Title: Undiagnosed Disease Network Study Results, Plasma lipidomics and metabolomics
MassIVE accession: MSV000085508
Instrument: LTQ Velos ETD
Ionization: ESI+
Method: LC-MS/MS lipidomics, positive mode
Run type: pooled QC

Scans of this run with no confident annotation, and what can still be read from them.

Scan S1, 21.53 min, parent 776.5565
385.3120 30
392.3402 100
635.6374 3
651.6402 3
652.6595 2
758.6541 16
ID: Best ion formula, uncertain: C45H79NO7P+. Estimated probability 0.59.

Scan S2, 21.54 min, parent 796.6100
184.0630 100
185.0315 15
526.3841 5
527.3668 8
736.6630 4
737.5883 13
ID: Best ion formula, uncertain: C46H85NO7P+. What was isolated is the M+2 isotope of that ion.

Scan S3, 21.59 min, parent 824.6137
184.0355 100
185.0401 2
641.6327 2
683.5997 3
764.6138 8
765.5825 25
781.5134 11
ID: Best ion formula, uncertain: C47H87NO8P+. Estimated probability 0.73.
Peaks:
  184.0355 C8H8O5+•

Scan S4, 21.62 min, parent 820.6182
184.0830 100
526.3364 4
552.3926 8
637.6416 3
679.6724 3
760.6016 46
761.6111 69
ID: Best ion formula, uncertain: C48H87NO7P+. This scan alone may not settle the call.

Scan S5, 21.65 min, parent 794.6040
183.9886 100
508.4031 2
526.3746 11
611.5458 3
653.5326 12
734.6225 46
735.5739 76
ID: Best ion formula, uncertain: C46H85NO7P+. This scan alone may not settle the call.

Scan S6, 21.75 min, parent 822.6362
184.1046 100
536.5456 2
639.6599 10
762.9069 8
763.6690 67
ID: Best ion formula, uncertain: C48H89NO7P+. This scan alone may not settle the call. Some main peaks are unassigned, so the spectrum may be mixed.

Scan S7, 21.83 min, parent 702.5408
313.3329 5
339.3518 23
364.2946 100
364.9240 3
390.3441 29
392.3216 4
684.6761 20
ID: Best ion formula, uncertain: C39H77NO7P+. This scan alone may not settle the call.

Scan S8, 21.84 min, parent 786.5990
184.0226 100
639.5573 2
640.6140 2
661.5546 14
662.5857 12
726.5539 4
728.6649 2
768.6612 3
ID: Ion formula C44H85NO8P+; adduct and structure open. This scan alone may not settle the call.

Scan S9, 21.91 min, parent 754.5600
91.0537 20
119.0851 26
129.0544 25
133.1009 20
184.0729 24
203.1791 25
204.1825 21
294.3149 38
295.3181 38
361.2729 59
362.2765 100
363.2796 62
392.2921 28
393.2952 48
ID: Small ions: 133.1009 C10H13+, 129.0544 C6H9O3+, 119.0851 C9H11+, 91.0537 C7H7+. Formula: undetermined. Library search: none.

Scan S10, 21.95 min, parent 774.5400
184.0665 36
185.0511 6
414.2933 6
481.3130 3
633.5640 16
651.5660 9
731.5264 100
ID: Best ion formula, uncertain: C45H77NO7P+.
Peaks:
  731.5264 C43H74NO6P+•

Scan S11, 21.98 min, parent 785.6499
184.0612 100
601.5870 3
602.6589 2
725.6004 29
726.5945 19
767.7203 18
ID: Probably SM 40:2;O2, C45H89N2O6P, as [M+H]+. This scan alone may not settle the call. Estimated probability 0.88.

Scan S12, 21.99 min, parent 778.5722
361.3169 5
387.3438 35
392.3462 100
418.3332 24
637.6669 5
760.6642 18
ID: Ion formula C45H81NO7P+; adduct and structure open. This scan alone may not settle the call.

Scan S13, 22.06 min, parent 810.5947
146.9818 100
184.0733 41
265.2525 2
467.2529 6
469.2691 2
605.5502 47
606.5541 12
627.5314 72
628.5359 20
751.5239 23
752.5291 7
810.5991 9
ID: Ion formula C44H86NNaO8P+; adduct and structure open. This scan alone may not settle the call. Estimated probability 0.92.
Peaks:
  146.9818 C2H5NaO4P+
  467.2529 C23H41NaO6P+
  605.5502 C39H73O4+
  751.5239 C41H77NaO8P+ loss of C3H9N
  810.5991 C44H86NNaO8P+ (precursor)

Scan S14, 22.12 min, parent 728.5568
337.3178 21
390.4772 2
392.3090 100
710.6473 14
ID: Best ion formula, uncertain: C41H79NO7P+. This scan alone may not settle the call.

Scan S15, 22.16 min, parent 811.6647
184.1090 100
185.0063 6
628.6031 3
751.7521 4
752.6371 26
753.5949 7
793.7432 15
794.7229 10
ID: Probably SM 42:3;O2, C47H91N2O6P, as [M+H]+. This scan alone may not settle the call. Estimated probability 0.74.
Peaks:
  184.1090 C6H19NO3P+

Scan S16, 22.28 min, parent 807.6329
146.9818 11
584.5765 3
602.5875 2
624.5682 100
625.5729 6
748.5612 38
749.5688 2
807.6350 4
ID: A weak lead: SM 40:2;O2, C45H89N2O6P, [M+Na]+. Estimated probability 0.51.
Peaks:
  146.9818 C2H5NaO4P+
  748.5612 C42H80NNaO6P+ loss of C3H9N
  807.6350 C45H89N2NaO6P+ (precursor)

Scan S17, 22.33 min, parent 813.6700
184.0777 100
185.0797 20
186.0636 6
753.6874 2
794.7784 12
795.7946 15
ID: Best ion formula, uncertain: C47H92N2O6P+. What was isolated is the M+2 isotope of that ion.

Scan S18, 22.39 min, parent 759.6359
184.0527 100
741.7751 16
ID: Best ion formula, uncertain: C43H88N2O6P+. This scan alone may not settle the call. Estimated probability 0.75.

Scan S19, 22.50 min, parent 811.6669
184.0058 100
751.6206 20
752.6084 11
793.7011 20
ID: Best ion formula, uncertain: C47H92N2O6P+. This scan alone may not settle the call.

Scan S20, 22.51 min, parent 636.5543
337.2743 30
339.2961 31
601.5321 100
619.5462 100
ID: Best ion formula, uncertain: C39H74NO5+. Some main peaks are unassigned, so the spectrum may be mixed.

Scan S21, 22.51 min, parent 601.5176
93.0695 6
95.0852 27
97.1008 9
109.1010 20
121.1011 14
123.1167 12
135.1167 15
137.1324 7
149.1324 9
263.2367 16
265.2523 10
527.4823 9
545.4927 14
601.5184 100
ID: Best ion formula, uncertain: C39H69O4+. Estimated probability 0.85.
Peaks:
  93.0695 C7H9+
  95.0852 C7H11+
  97.1008 C7H13+
  109.1010 C8H13+
  121.1011 C9H13+
  123.1167 C9H15+
  135.1167 C10H15+
  137.1324 C10H17+
  149.1324 C11H17+
  263.2367 C18H31O+
  265.2523 C18H33O+
  527.4823 C36H63O2+ loss of C3H6O2
  545.4927 C36H65O3+ loss of C3H4O
  601.5184 C39H69O4+ (precursor)

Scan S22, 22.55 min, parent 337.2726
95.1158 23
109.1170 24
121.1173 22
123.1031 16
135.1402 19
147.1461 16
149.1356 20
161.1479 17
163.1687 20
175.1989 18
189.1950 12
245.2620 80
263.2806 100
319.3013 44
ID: Best ion formula, uncertain: C21H37O3+.

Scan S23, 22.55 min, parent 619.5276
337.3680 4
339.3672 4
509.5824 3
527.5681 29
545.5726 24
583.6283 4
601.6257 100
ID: Best ion formula, uncertain: C39H71O5+. This scan alone may not settle the call. Some main peaks are unassigned, so the spectrum may be mixed.

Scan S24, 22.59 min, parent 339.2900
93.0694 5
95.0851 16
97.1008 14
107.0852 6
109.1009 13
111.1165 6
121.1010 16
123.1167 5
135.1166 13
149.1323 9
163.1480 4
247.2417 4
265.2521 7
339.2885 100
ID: Likely formula C21H40O4 ([M+H-H2O]+, ion C21H39O3+). Estimated probability 0.84.
Peaks:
  93.0694 C7H9+
  95.0851 C7H11+
  97.1008 C7H13+
  107.0852 C8H11+
  109.1009 C8H13+
  111.1165 C8H15+
  121.1010 C9H13+
  123.1167 C9H15+
  135.1166 C10H15+
  149.1323 C11H17+
  163.1480 C12H19+
  247.2417 C18H31+ loss of C3H8O3
  265.2521 C18H33O+ loss of C3H6O2
  339.2885 C21H39O3+ (precursor)

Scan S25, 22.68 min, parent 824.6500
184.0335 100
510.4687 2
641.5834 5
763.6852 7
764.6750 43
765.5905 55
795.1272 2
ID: Best ion formula, uncertain: C48H91NO7P+. Some main peaks are unassigned, so the spectrum may be mixed.

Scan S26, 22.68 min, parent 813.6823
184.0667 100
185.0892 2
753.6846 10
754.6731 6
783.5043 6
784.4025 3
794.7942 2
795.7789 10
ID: Best ion formula, uncertain: C47H94N2O6P+. Some main peaks are unassigned, so the spectrum may be mixed.

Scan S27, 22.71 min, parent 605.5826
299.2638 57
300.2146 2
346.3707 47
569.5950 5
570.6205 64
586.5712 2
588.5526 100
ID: Likely inorganic or metal-containing ion. Estimated probability 0.80.

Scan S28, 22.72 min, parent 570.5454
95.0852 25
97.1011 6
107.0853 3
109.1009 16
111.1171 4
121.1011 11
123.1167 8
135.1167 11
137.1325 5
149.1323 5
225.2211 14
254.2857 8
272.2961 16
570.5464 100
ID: Small ions: 149.1323 C11H17+, 137.1325 C10H17+, 135.1167 C10H15+, 123.1167 C9H15+, 121.1011 C9H13+, 111.1171 C8H15+, 109.1009 C8H13+, 107.0853 C8H11+, 97.1011 C7H13+, 95.0852 C7H11+. Formula: undetermined. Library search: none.

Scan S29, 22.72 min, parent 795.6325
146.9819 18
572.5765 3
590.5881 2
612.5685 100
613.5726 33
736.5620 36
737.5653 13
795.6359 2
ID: Likely formula C44H89N2O6P ([M+Na]+, ion C44H89N2NaO6P+). Class: Sphingolipids. Estimated probability 0.78.
Peaks:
  146.9819 C2H5NaO4P+
  736.5620 C41H80NNaO6P+ loss of C3H9N
  795.6359 C44H89N2NaO6P+ (precursor)
